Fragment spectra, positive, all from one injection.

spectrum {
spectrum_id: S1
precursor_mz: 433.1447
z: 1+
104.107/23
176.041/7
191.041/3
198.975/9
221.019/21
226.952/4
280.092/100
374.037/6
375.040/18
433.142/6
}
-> Low-mass fragments fit 104.107 C5H14NO+. Possible markers: 104.107 (choline). Formula candidates: C15H26N2NaO11+ 0.11.

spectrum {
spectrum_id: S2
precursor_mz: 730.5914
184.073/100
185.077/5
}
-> Probably SM 36:2;O2, C41H81N2O6P, as [M+H]+. What was isolated is the M+1 isotope of that ion. Confidence 0.83.

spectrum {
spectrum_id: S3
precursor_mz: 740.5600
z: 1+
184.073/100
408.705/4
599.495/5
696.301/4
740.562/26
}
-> Probably PC O-34:4, C42H78NO7P, as [M+H]+. Confidence 0.82.

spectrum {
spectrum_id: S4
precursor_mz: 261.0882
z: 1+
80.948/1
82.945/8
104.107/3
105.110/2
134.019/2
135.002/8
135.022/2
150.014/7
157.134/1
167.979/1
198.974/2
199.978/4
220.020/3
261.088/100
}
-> No annotation.

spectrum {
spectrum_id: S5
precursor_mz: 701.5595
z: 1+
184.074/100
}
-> C39H78N2O6P+; most likely C39H77N2O6P as [M+H]+. No structure assigned. Confidence 0.95.

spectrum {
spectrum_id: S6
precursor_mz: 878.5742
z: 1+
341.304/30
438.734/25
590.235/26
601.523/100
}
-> Ion formula probably C45H85NO13P+. Another ion of the same compound would help confirm this. Confidence 0.50.

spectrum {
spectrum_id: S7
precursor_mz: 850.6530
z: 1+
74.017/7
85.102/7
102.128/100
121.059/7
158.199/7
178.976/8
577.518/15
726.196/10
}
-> Low-mass fragments fit 102.128 C6H16N+, 85.102 C6H13+.

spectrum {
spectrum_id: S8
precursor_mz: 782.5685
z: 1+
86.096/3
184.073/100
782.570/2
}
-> Probably PC 36:4, C44H80NO8P, as [M+H]+. Confidence 0.74.

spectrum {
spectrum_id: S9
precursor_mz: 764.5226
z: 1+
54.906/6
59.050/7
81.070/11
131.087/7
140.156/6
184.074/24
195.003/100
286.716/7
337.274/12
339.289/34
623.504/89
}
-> Mass differences fit C2H8NO4P to 623.504. Composition C43H75NO8P+; not identified further. Confidence 0.99.

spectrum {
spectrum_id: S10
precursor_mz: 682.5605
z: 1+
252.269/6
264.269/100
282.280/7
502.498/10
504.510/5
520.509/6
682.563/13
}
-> Mass differences fit C6H12O6 to 502.498. Probably HexCer 34:1;O2, C40H77NO8, as [M+H-H2O]+. Confidence 0.81.

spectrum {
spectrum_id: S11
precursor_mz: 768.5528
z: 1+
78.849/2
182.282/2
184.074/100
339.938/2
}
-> Ion formula probably C43H79NO8P+.

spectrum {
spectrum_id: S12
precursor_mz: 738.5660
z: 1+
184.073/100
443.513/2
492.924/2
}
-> Formula candidates: C39H81NO9P+ 0.36.

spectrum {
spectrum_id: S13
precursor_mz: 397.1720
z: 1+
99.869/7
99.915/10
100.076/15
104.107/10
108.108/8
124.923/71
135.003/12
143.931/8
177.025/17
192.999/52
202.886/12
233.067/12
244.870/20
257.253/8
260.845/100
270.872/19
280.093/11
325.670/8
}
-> Low-mass fragments fit 104.107 C5H14NO+, 100.076 C5H10NO+.

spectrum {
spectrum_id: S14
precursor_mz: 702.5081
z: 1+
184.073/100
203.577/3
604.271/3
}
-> C38H73NO8P+; most likely C38H72NO8P as [M+H]+. No structure assigned. Class: Glycerophospholipids. Confidence 0.91.

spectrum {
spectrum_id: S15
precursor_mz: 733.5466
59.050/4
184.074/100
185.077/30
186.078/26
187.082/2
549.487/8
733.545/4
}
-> Ion formula probably C39H78N2O8P+. Another ion of the same compound would help confirm this. Confidence 0.51.

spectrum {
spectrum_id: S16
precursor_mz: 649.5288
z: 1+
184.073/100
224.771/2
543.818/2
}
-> Probably SM 30:0;O2, C35H73N2O6P, as [M+H]+. Confidence 0.85.

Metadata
Organism or sample type: Homo sapiens
Acquired on: Thermo Q Exactive Orbitrap
Study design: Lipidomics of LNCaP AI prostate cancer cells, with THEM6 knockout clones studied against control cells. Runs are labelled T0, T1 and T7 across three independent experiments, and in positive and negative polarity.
Sample metadata: strain: LNCaP AI; extract: butanol-methanol (1:1); material: LNCaP AI cells; method: positive polarity, reversed-phase C18; chromatography: Reversed phase; Acquity CSH C18 (100 x 2.1mm, 1.7um)
Title: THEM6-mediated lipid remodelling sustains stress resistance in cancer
